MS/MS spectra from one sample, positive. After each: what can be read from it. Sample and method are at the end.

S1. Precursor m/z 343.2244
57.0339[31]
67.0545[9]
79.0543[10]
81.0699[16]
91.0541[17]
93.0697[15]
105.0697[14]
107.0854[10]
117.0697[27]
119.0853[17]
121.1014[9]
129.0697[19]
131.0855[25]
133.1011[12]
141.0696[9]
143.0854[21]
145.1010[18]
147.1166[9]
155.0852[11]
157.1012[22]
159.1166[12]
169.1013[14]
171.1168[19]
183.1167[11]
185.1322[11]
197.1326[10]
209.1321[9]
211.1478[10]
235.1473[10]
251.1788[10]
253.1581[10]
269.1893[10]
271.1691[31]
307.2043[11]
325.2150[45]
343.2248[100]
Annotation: Likely formula C20H32O3 ([M+Na]+, ion C20H32NaO3+). A better scan would help confirm this. Observed at 6.5 min.
Peak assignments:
  m/z 57.0339 C3H5O+
  m/z 67.0545 C5H7+
  m/z 79.0543 C6H7+
  m/z 81.0699 C6H9+
  m/z 91.0541 C7H7+
  m/z 93.0697 C7H9+
  m/z 105.0697 C8H9+
  m/z 107.0854 C8H11+
  m/z 117.0697 C9H9+
  m/z 119.0853 C9H11+
  m/z 121.1014 C9H13+
  m/z 129.0697 C10H9+
  m/z 131.0855 C10H11+
  m/z 133.1011 C10H13+
  m/z 141.0696 C11H9+
  m/z 143.0854 C11H11+
  m/z 145.1010 C11H13+
  m/z 147.1166 C11H15+
  m/z 155.0852 C12H11+
  m/z 157.1012 C12H13+
  m/z 159.1166 C12H15+
  m/z 169.1013 C13H13+
  m/z 171.1168 C13H15+
  m/z 183.1167 C14H15+
  m/z 185.1322 C14H17+
  m/z 251.1788 C19H23+
  m/z 269.1893 C19H25O+
  m/z 343.2248 C20H32NaO3+ precursor

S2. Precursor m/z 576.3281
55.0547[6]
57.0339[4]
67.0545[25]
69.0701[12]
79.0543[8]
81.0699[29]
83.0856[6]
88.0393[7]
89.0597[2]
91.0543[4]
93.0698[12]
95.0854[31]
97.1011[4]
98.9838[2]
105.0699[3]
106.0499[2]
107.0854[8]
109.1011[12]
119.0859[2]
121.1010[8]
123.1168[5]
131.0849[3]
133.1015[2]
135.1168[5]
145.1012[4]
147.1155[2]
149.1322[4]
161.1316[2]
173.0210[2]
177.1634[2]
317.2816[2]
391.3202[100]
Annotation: By mass alone: 135.1168 C10H15+, 121.1010 C9H13+, 109.1011 C8H13+, 107.0854 C8H11+, 95.0854 C7H11+, 93.0698 C7H9+, 88.0393 C3H6NO2+, 83.0856 C6H11+, 81.0699 C6H9+, 79.0543 C6H7+, 69.0701 C5H9+, 67.0545 C5H7+, 55.0547 C4H7+. Tentative formulas, best first: C28H51NO9P+ 0.40; C30H46N3O8+ 0.16. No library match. Observed at 6.6 min.

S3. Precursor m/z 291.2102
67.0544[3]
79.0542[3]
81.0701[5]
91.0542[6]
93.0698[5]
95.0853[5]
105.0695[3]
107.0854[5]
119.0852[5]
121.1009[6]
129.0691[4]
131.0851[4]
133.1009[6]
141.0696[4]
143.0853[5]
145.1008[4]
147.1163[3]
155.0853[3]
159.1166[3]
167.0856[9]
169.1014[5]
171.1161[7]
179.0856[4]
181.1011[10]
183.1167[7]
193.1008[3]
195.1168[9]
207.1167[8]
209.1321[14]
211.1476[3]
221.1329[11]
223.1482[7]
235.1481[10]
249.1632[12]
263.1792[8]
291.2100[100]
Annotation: Tentative composition C22H27+. Observed at 6.6 min.
Peak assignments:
  m/z 67.0544 C5H7+
  m/z 79.0542 C6H7+
  m/z 81.0701 C6H9+
  m/z 91.0542 C7H7+
  m/z 93.0698 C7H9+
  m/z 95.0853 C7H11+
  m/z 105.0695 C8H9+
  m/z 107.0854 C8H11+
  m/z 119.0852 C9H11+
  m/z 121.1009 C9H13+
  m/z 129.0691 C10H9+
  m/z 131.0851 C10H11+
  m/z 133.1009 C10H13+
  m/z 141.0696 C11H9+
  m/z 143.0853 C11H11+
  m/z 145.1008 C11H13+
  m/z 147.1163 C11H15+
  m/z 155.0853 C12H11+
  m/z 159.1166 C12H15+
  m/z 167.0856 C13H11+
  m/z 169.1014 C13H13+
  m/z 171.1161 C13H15+
  m/z 179.0856 C14H11+
  m/z 181.1011 C14H13+
  m/z 183.1167 C14H15+
  m/z 193.1008 C15H13+
  m/z 195.1168 C15H15+
  m/z 207.1167 C16H15+
  m/z 209.1321 C16H17+
  m/z 211.1476 C16H19+
  m/z 221.1329 C17H17+
  m/z 223.1482 C17H19+
  m/z 235.1481 C18H19+
  m/z 249.1632 C19H21+
  m/z 263.1792 C20H23+
  m/z 291.2100 C22H27+ precursor

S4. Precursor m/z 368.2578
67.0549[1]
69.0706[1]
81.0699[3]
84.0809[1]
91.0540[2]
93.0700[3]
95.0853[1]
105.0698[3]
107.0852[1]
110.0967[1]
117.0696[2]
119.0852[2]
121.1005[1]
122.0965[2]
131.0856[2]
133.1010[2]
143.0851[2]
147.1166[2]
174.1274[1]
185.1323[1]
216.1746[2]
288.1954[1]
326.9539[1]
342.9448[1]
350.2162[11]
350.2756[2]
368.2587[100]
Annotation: Tentative composition C24H34NO2+. Observed at 6.6 min.
Peak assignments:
  m/z 67.0549 C5H7+
  m/z 69.0706 C5H9+
  m/z 81.0699 C6H9+
  m/z 84.0809 C5H10N+
  m/z 91.0540 C7H7+
  m/z 93.0700 C7H9+
  m/z 95.0853 C7H11+
  m/z 105.0698 C8H9+
  m/z 107.0852 C8H11+
  m/z 110.0967 C7H12N+
  m/z 117.0696 C9H9+
  m/z 119.0852 C9H11+
  m/z 121.1005 C9H13+
  m/z 122.0965 C8H12N+
  m/z 131.0856 C10H11+
  m/z 133.1010 C10H13+
  m/z 143.0851 C11H11+
  m/z 147.1166 C11H15+
  m/z 174.1274 C12H16N+
  m/z 185.1323 C14H17+
  m/z 216.1746 C15H22N+
  m/z 288.1954 C18H26NO2+
  m/z 368.2587 C24H34NO2+ precursor

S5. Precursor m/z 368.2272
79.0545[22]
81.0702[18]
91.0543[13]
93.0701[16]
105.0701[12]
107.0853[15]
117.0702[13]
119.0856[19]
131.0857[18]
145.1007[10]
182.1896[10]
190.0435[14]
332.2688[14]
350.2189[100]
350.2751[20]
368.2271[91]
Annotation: By mass alone: 145.1007 C11H13+, 131.0857 C10H11+, 119.0856 C9H11+, 117.0702 C9H9+, 107.0853 C8H11+, 105.0701 C8H9+, 93.0701 C7H9+, 91.0543 C7H7+, 81.0702 C6H9+, 79.0545 C6H7+. No confident formula. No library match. Observed at 6.6 min.

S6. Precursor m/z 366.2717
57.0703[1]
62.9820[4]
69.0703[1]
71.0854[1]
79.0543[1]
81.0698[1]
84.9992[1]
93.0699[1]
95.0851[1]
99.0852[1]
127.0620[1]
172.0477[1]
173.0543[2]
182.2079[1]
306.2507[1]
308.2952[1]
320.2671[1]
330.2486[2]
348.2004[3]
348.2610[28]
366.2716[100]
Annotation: Tentative composition C22H37O4+. What was isolated is the M+1 isotope of that ion. Observed at 6.6 min.

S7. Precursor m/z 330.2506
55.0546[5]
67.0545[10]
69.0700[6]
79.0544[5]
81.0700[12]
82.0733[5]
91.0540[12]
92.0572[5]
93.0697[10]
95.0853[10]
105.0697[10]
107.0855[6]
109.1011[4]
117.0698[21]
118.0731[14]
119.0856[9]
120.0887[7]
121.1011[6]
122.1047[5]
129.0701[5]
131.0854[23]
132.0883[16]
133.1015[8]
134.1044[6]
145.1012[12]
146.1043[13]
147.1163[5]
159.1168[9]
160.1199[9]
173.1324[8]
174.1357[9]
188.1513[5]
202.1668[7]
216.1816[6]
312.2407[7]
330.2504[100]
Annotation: The ion is C22H33O2+. What was isolated is the M+1 isotope of that ion. Observed at 6.6 min.

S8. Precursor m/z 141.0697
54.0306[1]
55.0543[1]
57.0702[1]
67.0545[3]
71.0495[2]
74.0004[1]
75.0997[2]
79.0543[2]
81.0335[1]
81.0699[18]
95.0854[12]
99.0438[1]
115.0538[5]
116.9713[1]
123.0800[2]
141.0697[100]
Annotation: Tentative composition C11H9+. Observed at 6.7 min.

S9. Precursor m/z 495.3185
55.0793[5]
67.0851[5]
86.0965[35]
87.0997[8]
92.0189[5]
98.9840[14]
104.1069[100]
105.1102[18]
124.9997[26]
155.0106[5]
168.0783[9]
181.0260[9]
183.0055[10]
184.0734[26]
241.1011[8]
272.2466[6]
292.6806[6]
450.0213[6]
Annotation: By mass alone: 104.1069 C5H14NO+, 86.0965 C5H12N+. Commonly read as 104.1069 (choline), though other structures fit. Tentative formulas, best first: C23H48N2O7P+ 0.32; C28H44N2NaO4+ 0.16. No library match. Observed at 6.7 min.

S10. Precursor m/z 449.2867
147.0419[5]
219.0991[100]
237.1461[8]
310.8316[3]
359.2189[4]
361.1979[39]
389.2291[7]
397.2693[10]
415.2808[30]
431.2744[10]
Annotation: Tentative composition C24H42NaO6+. Another ion of the same compound would help confirm this. Observed at 6.7 min.
Peak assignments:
  m/z 147.0419 C7H8NaO2+
  m/z 219.0991 C11H16NaO3+
  m/z 237.1461 C12H22NaO3+
  m/z 359.2189 C20H32NaO4+
  m/z 361.1979 C19H30NaO5+
  m/z 389.2291 C21H34NaO5+

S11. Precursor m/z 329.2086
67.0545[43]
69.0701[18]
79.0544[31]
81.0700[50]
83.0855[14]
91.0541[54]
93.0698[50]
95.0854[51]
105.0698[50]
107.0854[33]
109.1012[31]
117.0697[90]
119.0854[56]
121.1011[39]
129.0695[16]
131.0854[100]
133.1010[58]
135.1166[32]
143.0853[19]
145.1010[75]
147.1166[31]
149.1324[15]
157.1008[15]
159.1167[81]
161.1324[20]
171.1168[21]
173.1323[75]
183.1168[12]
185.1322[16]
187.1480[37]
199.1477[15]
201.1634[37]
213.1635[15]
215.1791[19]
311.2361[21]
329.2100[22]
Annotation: Likely formula C19H30O3 ([M+Na]+, ion C19H30NaO3+). Observed at 6.7 min.
Peak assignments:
  m/z 67.0545 C5H7+
  m/z 69.0701 C5H9+
  m/z 79.0544 C6H7+
  m/z 81.0700 C6H9+
  m/z 83.0855 C6H11+
  m/z 91.0541 C7H7+
  m/z 93.0698 C7H9+
  m/z 95.0854 C7H11+
  m/z 105.0698 C8H9+
  m/z 107.0854 C8H11+
  m/z 109.1012 C8H13+
  m/z 117.0697 C9H9+
  m/z 119.0854 C9H11+
  m/z 121.1011 C9H13+
  m/z 129.0695 C10H9+
  m/z 131.0854 C10H11+
  m/z 133.1010 C10H13+
  m/z 135.1166 C10H15+
  m/z 143.0853 C11H11+
  m/z 145.1010 C11H13+
  m/z 147.1166 C11H15+
  m/z 149.1324 C11H17+
  m/z 157.1008 C12H13+
  m/z 159.1167 C12H15+
  m/z 161.1324 C12H17+
  m/z 171.1168 C13H15+
  m/z 173.1323 C13H17+
  m/z 185.1322 C14H17+
  m/z 187.1480 C14H19+
  m/z 199.1477 C15H19+
  m/z 201.1634 C15H21+
  m/z 213.1635 C16H21+
  m/z 215.1791 C16H23+
  m/z 329.2100 C19H30NaO3+ precursor
Possible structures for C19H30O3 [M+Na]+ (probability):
  CC12CC(O)C3C(CCC4CC(O)CCC43C)C1CCC2=O 34%
  CC12CCC3C(CC(O)C4CC(O)CCC43C)C1CCC2=O 6%
  something else 60%

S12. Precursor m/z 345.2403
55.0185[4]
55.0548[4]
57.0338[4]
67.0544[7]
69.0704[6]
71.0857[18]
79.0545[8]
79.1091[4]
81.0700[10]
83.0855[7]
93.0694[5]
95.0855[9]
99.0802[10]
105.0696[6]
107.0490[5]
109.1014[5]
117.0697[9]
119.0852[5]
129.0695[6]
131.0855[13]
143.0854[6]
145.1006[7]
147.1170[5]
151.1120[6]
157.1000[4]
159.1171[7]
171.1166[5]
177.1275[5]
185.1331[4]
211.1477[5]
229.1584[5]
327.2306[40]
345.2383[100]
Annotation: Precursor loses H2O to 327.2306. By mass alone: 171.1166 C13H15+, 151.1120 C10H15O+, 147.1170 C11H15+, 145.1006 C11H13+, 143.0854 C11H11+, 131.0855 C10H11+, 129.0695 C10H9+, 119.0852 C9H11+, 117.0697 C9H9+, 109.1014 C8H13+, 107.0490 C7H7O+, 105.0696 C8H9+, 99.0802 C6H11O+, 95.0855 C7H11+, 93.0694 C7H9+, 83.0855 C6H11+, 81.0700 C6H9+, 79.0545 C6H7+, 71.0857 C5H11+, 69.0704 C5H9+, 67.0544 C5H7+, 57.0338 C3H5O+, 55.0548 C4H7+. No confident formula. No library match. Observed at 6.7 min.

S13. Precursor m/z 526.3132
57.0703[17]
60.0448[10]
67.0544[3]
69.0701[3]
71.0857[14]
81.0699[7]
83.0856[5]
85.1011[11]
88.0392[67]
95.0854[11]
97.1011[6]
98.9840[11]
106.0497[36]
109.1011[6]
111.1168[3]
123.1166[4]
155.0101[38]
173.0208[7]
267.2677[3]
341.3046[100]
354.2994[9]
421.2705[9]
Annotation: Tentatively the lipid LPS 18:0 (C24H48NO9P, [M+H]+). Observed at 6.7 min.
Peak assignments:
  m/z 57.0703 C4H9+
  m/z 60.0448 C2H6NO+
  m/z 71.0857 C5H11+
  m/z 81.0699 C6H9+
  m/z 83.0856 C6H11+
  m/z 85.1011 C6H13+
  m/z 88.0392 C3H6NO2+
  m/z 95.0854 C7H11+
  m/z 97.1011 C7H13+
  m/z 98.9840 H4O4P+
  m/z 106.0497 C3H8NO3+
  m/z 109.1011 C8H13+
  m/z 155.0101 C3H8O5P+
  m/z 173.0208 C3H10O6P+
  m/z 341.3046 C21H41O3+
  m/z 354.2994 C21H40NO3+
  m/z 421.2705 C21H42O6P+

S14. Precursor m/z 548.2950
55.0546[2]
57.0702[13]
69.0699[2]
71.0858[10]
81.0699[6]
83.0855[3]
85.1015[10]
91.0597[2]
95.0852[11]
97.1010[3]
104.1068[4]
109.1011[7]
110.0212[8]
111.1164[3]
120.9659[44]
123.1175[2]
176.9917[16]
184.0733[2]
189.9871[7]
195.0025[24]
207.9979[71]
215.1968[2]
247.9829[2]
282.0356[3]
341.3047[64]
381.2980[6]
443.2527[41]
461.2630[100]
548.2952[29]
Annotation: Tentatively the lipid LPS 18:0 (C24H48NO9P, [M+Na]+). Observed at 6.8 min.
Peak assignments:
  m/z 57.0702 C4H9+
  m/z 71.0858 C5H11+
  m/z 81.0699 C6H9+
  m/z 85.1015 C6H13+
  m/z 95.0852 C7H11+
  m/z 109.1011 C8H13+
  m/z 110.0212 C3H5NNaO2+
  m/z 176.9917 C3H7NaO5P+
  m/z 189.9871 C3H6NNaO5P+
  m/z 195.0025 C3H9NaO6P+
  m/z 207.9979 C3H8NNaO6P+
  m/z 341.3047 C21H41O3+
  m/z 381.2980 C21H42NaO4+
  m/z 443.2527 C21H41NaO6P+
  m/z 461.2630 C21H43NaO7P+
  m/z 548.2952 C24H48NNaO9P+ precursor

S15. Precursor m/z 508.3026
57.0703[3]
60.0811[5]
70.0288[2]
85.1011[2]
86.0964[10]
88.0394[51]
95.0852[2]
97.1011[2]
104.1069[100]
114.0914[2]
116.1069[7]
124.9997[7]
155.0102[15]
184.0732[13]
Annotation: Tentative composition C24H47NO8P+. A better scan would help confirm this. Observed at 6.8 min.
Peak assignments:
  m/z 60.0811 C3H10N+
  m/z 86.0964 C5H12N+
  m/z 88.0394 C3H6NO2+
  m/z 104.1069 C5H14NO+
  m/z 116.1069 C6H14NO+
  m/z 124.9997 C2H6O4P+
  m/z 155.0102 C3H8O5P+
  m/z 184.0732 C5H15NO4P+

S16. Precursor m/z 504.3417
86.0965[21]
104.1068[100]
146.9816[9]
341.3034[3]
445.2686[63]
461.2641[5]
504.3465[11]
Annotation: Tentatively the lipid LPC O-16:0 (C24H52NO6P, [M+Na]+). Observed at 6.8 min.
Peak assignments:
  m/z 86.0965 C5H12N+
  m/z 104.1068 C5H14NO+
  m/z 146.9816 C2H5NaO4P+
  m/z 445.2686 C21H43NaO6P+
  m/z 504.3465 C24H52NNaO6P+ precursor

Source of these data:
Source given for the study: environmental samples
MS platform: Q Exactive
Method: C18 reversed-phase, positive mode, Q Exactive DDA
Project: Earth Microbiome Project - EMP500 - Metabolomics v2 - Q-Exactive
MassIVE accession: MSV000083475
